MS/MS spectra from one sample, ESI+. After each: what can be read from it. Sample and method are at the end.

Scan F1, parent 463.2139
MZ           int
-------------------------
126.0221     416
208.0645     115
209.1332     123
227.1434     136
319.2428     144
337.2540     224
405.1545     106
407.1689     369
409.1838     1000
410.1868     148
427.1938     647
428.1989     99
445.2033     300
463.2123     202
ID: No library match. No confident formula. Neutral losses: H2O to 445.2033, 2 H2O to 427.1938, 3 H2O to 409.1838. It comes off at 292 s.

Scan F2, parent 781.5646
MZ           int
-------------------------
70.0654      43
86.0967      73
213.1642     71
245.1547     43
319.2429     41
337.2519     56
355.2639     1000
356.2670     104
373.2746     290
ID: Tentatively 12-Ketolithocholic acid, CC(CCC(=O)O)C1CCC2C3CCC4CC(O)CCC4(C)C3CC(=O)C12C or a related isomer (C24H38O4, [2M+H]+). This ion alone may not settle the call. Estimated probability 0.62. It comes off at 293 s.
Fragment ions: 213.1642: C16H21+ | 245.1547: C16H21O2+ | 319.2429: C24H31+ | 337.2519: C24H33O+ | 355.2639: C24H35O2+ | 373.2746: C24H37O3+

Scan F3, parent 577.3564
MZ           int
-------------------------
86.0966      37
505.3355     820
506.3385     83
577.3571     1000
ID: Ion formula probably C27H54NaO11+. This scan alone may not settle the call. Estimated probability 0.73. It comes off at 295 s.
Structure candidates for C27H54O11 [M+Na]+, most likely first: CCCCCCCCOCCOCCOCCOCCOCCOCCOCCOCCOCCC(=O)O 32% | something else 68%

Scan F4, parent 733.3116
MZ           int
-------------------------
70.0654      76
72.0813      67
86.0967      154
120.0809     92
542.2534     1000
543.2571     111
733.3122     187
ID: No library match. Ranked ion formulas (unconfirmed): C43H45N2O9+ (score 0.10, explains 91%). By mass alone: 120.0809 C8H10N+, 86.0967 C5H12N+, 72.0813 C4H10N+, 70.0654 C4H8N+. Possible markers: 86.0967 (leucine or isoleucine immonium). It comes off at 296 s.

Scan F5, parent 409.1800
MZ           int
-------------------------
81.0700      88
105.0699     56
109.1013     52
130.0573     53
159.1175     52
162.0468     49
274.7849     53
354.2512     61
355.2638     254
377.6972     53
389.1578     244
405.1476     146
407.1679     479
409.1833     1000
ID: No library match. No confident formula. By mass alone: 159.1175 C12H15+, 109.1013 C8H13+, 105.0699 C8H9+, 81.0700 C6H9+. It comes off at 296 s.

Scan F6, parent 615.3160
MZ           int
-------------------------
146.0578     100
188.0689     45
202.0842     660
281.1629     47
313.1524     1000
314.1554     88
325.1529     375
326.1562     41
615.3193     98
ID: [M+Na]+ of C33H44N4O6, probably Urobilinogen, CCC1=C(C)C(Cc2[nH]c(Cc3[nH]c(CC4NC(=O)C(C)=C4CC)c(C)c3CCC(=O)O)c(CCC(=O)O)c2C)NC1=O. Likely class: Tetrapyrroles and derivatives. Estimated probability 0.73. It comes off at 298 s.
Structure candidates for C33H44N4O6 [M+Na]+, most likely first: Urobilinogen, CCC1=C(C)C(Cc2[nH]c(Cc3[nH]c(CC4NC(=O)C(C)=C4CC)c(C)c3CCC(=O)O)c(CCC(=O)O)c2C)NC1=O 73% | CCC1=C(C)C(Cc2[nH]c(Cc3[nH]c(CC4NC(=O)C(CC)=C4C)c(C)c3CCC(=O)O)c(CCC(=O)O)c2C)NC1=O 8% | something else 19%
Fragment ions: 146.0578: C7H9NNaO+ | 188.0689: C9H11NNaO2+ | 202.0842: C10H13NNaO2+ | 281.1629: C16H22N2NaO+ | 615.3193: C33H44N4NaO6+ precursor

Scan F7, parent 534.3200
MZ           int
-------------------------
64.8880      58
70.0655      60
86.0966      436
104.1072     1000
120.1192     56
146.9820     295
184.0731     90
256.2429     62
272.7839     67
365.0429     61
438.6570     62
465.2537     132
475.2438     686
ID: Tentatively the lipid LPC 16:0;O (C24H50NO8P, [M+Na]+). Estimated probability 0.95. It comes off at 299 s.
Fragment ions: 70.0655: C4H8N+ | 86.0966: C5H12N+ | 104.1072: C5H14NO+ | 146.9820: C2H5NaO4P+ | 475.2438: C21H41NaO8P+ loss of C3H9N

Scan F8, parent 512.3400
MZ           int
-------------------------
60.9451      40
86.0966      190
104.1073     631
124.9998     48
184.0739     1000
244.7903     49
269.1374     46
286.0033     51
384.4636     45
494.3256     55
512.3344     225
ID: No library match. No confident formula. By mass alone: 104.1073 C5H14NO+, 86.0966 C5H12N+. Possible markers: 104.1073 (choline). It comes off at 299 s.

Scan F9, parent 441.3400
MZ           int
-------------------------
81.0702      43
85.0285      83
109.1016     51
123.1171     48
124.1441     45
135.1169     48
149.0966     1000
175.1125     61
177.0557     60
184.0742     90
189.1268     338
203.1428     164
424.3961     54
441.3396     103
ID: Ion formula probably C25H46NO5+. The selected precursor is its M+1 isotope peak. Estimated probability 0.61. It comes off at 303 s.

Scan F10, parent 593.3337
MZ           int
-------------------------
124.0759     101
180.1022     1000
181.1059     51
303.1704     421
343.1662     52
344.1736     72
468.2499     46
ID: [M+H]+ of C33H44N4O6, probably Urobilinogen, CCC1=C(C)C(Cc2[nH]c(Cc3[nH]c(CC4NC(=O)C(C)=C4CC)c(C)c3CCC(=O)O)c(CCC(=O)O)c2C)NC1=O. Likely class: Tetrapyrroles and derivatives. Estimated probability 0.70. It comes off at 305 s.
Structure candidates for C33H44N4O6 [M+H]+, most likely first: Urobilinogen, CCC1=C(C)C(Cc2[nH]c(Cc3[nH]c(CC4NC(=O)C(C)=C4CC)c(C)c3CCC(=O)O)c(CCC(=O)O)c2C)NC1=O 70% | CCC1=C(C)C(Cc2[nH]c(Cc3[nH]c(CC4NC(=O)C(CC)=C4C)c(C)c3CCC(=O)O)c(CCC(=O)O)c2C)NC1=O 6% | something else 24%
Fragment ions: 124.0759: C7H10NO+ | 180.1022: C10H14NO2+ | 303.1704: C17H23N2O3+ | 343.1662: C19H23N2O4+ | 468.2499: C26H34N3O5+ loss of C7H11NO

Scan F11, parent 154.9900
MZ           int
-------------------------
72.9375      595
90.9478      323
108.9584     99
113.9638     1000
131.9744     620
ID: Reads as inorganic or metal-containing ion. Estimated probability 0.80. It comes off at 309 s.

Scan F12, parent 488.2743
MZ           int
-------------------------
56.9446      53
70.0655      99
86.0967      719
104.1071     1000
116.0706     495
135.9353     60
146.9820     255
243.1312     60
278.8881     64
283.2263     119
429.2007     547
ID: Ion C26H38N3O6+, likely [M+H]+ of C26H37N3O6; structure open. Likely class: Carboxylic acids and derivatives. This scan alone may not settle the call. Estimated probability 0.71. It comes off at 312 s.
Fragment ions: 70.0655: C4H8N+ | 86.0967: C5H12N+ | 104.1071: C5H14NO+ | 116.0706: C5H10NO2+ | 283.2263: C17H31O3+ | 429.2007: C23H29N2O6+ loss of C3H9N

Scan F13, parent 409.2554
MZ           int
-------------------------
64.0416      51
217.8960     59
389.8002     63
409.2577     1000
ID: Ion formula probably C21H38NaO6+. This ion alone may not settle the call. It comes off at 312 s.

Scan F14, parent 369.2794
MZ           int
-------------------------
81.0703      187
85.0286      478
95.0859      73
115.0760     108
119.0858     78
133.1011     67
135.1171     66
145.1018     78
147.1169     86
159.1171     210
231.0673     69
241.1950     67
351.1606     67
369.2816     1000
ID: Ion C25H37O2+, likely [M+H-2H2O]+ of C25H40O4; structure open. Estimated probability 0.71. It comes off at 312 s.
Fragment ions: 81.0703: C6H9+ | 85.0286: C4H5O2+ | 95.0859: C7H11+ | 115.0760: C6H11O2+ | 119.0858: C9H11+ | 133.1011: C10H13+ | 135.1171: C10H15+ | 145.1018: C11H13+ | 147.1169: C11H15+ | 159.1171: C12H15+ | 241.1950: C18H25+ loss of C7H12O2 | 369.2816: C25H37O2+ precursor

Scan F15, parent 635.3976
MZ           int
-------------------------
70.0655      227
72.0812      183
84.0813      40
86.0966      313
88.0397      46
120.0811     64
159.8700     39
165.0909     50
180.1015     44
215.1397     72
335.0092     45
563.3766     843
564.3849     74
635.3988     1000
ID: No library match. No confident formula. By mass alone: 120.0811 C8H10N+, 88.0397 C3H6NO2+, 86.0966 C5H12N+, 72.0812 C4H10N+, 70.0655 C4H8N+. Possible markers: 86.0966 (leucine or isoleucine immonium), 70.0655 (proline immonium). It comes off at 313 s.

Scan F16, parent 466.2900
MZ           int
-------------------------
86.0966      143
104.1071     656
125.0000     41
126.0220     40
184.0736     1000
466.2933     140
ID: Ion C22H45NO7P+, likely [M+H]+ of C22H44NO7P; structure open. Likely class: Glycerophospholipids. Estimated probability 0.91. It comes off at 313 s.
Fragment ions: 86.0966: C5H12N+ | 104.1071: C5H14NO+ | 125.0000: C2H6O4P+ | 184.0736: C5H15NO4P+ | 466.2933: C22H45NO7P+ precursor

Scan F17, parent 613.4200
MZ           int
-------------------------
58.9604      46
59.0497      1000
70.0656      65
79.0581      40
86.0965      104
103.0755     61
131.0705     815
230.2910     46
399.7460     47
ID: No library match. Ranked ion formulas (unconfirmed): C36H57N2O6+ (score 0.15, explains 76%). By mass alone: 131.0705 C6H11O3+, 103.0755 C5H11O2+, 86.0965 C5H12N+, 70.0656 C4H8N+, 59.0497 C3H7O+. It comes off at 313 s.

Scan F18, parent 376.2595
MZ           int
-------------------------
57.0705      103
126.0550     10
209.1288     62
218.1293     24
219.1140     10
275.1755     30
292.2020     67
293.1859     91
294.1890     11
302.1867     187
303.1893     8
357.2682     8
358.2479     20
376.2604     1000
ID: [M+H]+ of C21H33N3O3, probably CC(C)(C)C(=O)Nc1cc(NC(=O)C(C)(C)C)cc(NC(=O)C(C)(C)C)c1. Likely class: Benzene and substituted derivatives. Estimated probability 0.76. It comes off at 314 s.
Structure candidates for C21H33N3O3 [M+H]+, most likely first: CC(C)(C)C(=O)Nc1cc(NC(=O)C(C)(C)C)cc(NC(=O)C(C)(C)C)c1 76% | something else 24%
Fragment ions: 57.0705: C4H9+ | 126.0550: C6H8NO2+ | 209.1288: C11H17N2O2+ loss of C10H17NO | 218.1293: C12H16N3O+ loss of C9H18O2 | 219.1140: C12H15N2O2+ loss of C9H19NO | 275.1755: C16H23N2O2+ loss of C5H11NO | 292.2020: C16H26N3O2+ loss of C5H8O | 293.1859: C16H25N2O3+ loss of C5H9N | 302.1867: C17H24N3O2+ loss of C4H10O | 358.2479: C21H32N3O2+ loss of H2O | 376.2604: C21H34N3O3+ precursor

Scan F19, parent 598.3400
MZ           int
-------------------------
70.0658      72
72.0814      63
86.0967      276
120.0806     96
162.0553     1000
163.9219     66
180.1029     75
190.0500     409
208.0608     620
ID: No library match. Ranked ion formulas (unconfirmed): C31H52NO8S+ (score 0.25, explains 94%); C34H48NO8+ (score 0.20, explains 94%). By mass alone: 120.0806 C8H10N+, 86.0967 C5H12N+, 72.0814 C4H10N+, 70.0658 C4H8N+. Possible markers: 86.0967 (leucine or isoleucine immonium). It comes off at 316 s.

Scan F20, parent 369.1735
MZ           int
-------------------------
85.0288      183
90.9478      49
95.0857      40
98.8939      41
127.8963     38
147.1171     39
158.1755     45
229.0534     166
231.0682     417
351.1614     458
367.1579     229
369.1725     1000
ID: Reads as iron adduct ion (FeC18H33O4+). Estimated probability 0.64. It comes off at 316 s.

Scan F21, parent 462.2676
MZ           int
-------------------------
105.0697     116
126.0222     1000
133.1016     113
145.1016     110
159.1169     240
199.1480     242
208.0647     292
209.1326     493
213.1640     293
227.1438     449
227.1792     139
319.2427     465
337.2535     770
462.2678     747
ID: Ion formula probably C26H40NO4S+. Estimated probability 0.64. It comes off at 316 s.
Fragment ions: 105.0697: C8H9+ | 126.0222: C2H8NO3S+ | 133.1016: C10H13+ | 145.1016: C11H13+ | 159.1169: C12H15+ | 199.1480: C15H19+ | 208.0647: C7H14NO4S+ | 209.1326: C16H17+ | 213.1640: C16H21+ | 227.1438: C16H19O+ | 227.1792: C17H23+ | 319.2427: C24H31+ loss of C2H9NO4S | 337.2535: C24H33O+ loss of C2H7NO3S | 462.2678: C26H40NO4S+ precursor

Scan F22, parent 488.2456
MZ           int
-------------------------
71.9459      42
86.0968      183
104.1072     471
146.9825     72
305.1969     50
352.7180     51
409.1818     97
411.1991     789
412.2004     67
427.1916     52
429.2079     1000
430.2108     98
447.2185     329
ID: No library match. No confident formula. By mass alone: 104.1072 C5H14NO+, 86.0968 C5H12N+. Possible markers: 104.1072 (choline), 86.0968 (leucine or isoleucine immonium). It comes off at 317 s.

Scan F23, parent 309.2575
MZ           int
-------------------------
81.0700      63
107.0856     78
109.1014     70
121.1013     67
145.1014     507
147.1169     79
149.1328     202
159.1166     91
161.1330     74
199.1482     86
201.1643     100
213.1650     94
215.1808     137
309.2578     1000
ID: Ion formula probably C23H33+. May be an in-source fragment. Estimated probability 0.87. It comes off at 320 s.
Fragment ions: 81.0700: C6H9+ | 107.0856: C8H11+ | 109.1014: C8H13+ | 121.1013: C9H13+ loss of C14H20 | 145.1014: C11H13+ loss of C12H20 | 147.1169: C11H15+ loss of C12H18 | 149.1328: C11H17+ loss of C12H16 | 159.1166: C12H15+ loss of C11H18 | 161.1330: C12H17+ loss of C11H16 | 199.1482: C15H19+ loss of C8H14 | 201.1643: C15H21+ loss of C8H12 | 213.1650: C16H21+ loss of C7H12 | 215.1808: C16H23+ loss of C7H10 | 309.2578: C23H33+ precursor

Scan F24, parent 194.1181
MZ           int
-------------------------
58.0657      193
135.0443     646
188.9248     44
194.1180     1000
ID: Tentatively (4-carboxyphenyl)methyl-trimethylazanium, C[N+](C)(C)Cc1ccc(C(=O)O)cc1 (C11H16NO2, [M]+). Estimated probability 0.58. It comes off at 320 s.
Structure candidates for C11H16NO2 [M]+, most likely first: (4-carboxyphenyl)methyl-trimethylazanium, C[N+](C)(C)Cc1ccc(C(=O)O)cc1 58% | (3-carboxyphenyl)methyl-trimethylazanium, C[N+](C)(C)Cc1cccc(C(=O)O)c1 6% | something else 36%
Fragment ions: 58.0657: C3H8N+ loss of C8H8O2 | 135.0443: C8H7O2+ loss of C3H9N | 194.1180: C11H16NO2+ precursor

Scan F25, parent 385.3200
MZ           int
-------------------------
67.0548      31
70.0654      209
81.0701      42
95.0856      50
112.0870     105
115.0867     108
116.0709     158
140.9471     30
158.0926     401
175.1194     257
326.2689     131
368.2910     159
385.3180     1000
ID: Tentatively C14:0 N-Acyl Arginine, CCCCCCCCCCCCCC(=O)NC(CCCN=C(N)N)C(=O)O or a related isomer (C20H40N4O3, [M+H]+). Estimated probability 0.58. It comes off at 323 s.
Fragment ions: 67.0548: C5H7+ | 70.0654: C4H8N+ | 81.0701: C6H9+ | 95.0856: C7H11+ | 112.0870: C5H10N3+ | 115.0867: C5H11N2O+ | 116.0709: C5H10NO2+ | 158.0926: C6H12N3O2+ | 175.1194: C6H15N4O2+ | 326.2689: C19H36NO3+ loss of CH5N3 | 368.2910: C20H38N3O3+ loss of NH3 | 385.3180: C20H41N4O3+ precursor

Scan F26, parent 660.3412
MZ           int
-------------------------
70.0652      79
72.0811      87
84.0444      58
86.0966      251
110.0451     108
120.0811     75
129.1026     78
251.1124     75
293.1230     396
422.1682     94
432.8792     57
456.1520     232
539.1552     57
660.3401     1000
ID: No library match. No confident formula. By mass alone: 129.1026 C6H13N2O+, 120.0811 C8H10N+, 86.0966 C5H12N+, 84.0444 C4H6NO+, 72.0811 C4H10N+, 70.0652 C4H8N+. Possible markers: 120.0811 (phenylalanine immonium), 86.0966 (leucine or isoleucine immonium), 70.0652 (proline immonium). It comes off at 323 s.

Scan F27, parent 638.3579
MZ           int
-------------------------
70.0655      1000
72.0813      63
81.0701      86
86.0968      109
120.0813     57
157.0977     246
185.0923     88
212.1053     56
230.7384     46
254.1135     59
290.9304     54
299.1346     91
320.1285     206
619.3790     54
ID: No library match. No confident formula. By mass alone: 157.0977 C7H13N2O2+, 120.0813 C8H10N+, 86.0968 C5H12N+, 81.0701 C6H9+, 72.0813 C4H10N+, 70.0655 C4H8N+. Possible markers: 70.0655 (proline immonium). It comes off at 324 s.

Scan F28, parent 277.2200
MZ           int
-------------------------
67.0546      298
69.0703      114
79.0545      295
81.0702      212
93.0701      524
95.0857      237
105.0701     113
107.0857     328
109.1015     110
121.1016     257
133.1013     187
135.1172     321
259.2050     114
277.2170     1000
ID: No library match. Ranked ion formulas (unconfirmed): C15H33O2S+ (score 0.19, explains 86%). By mass alone: 69.0703 C5H9+, 67.0546 C5H7+. It comes off at 324 s.

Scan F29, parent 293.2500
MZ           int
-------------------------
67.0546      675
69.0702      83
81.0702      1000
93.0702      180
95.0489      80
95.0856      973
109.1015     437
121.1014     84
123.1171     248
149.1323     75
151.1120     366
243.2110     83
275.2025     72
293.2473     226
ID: Ion formula probably C19H33O2+. Estimated probability 0.80. It comes off at 325 s.
Fragment ions: 67.0546: C5H7+ | 69.0702: C5H9+ | 81.0702: C6H9+ | 93.0702: C7H9+ | 95.0489: C6H7O+ loss of C13H26O | 95.0856: C7H11+ loss of C12H22O2 | 109.1015: C8H13+ loss of C11H20O2 | 121.1014: C9H13+ loss of C10H20O2 | 123.1171: C9H15+ loss of C10H18O2 | 149.1323: C11H17+ loss of C8H16O2 | 151.1120: C10H15O+ loss of C9H18O | 243.2110: C18H27+ loss of CH6O2 | 293.2473: C19H33O2+ precursor

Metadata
Source: Mus musculus
MS platform: Q Exactive
Extract: methanol-water (1:1)
Material: colon
Method: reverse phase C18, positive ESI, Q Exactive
Project: ABX 3D Mouse Plates 1-16
Accession: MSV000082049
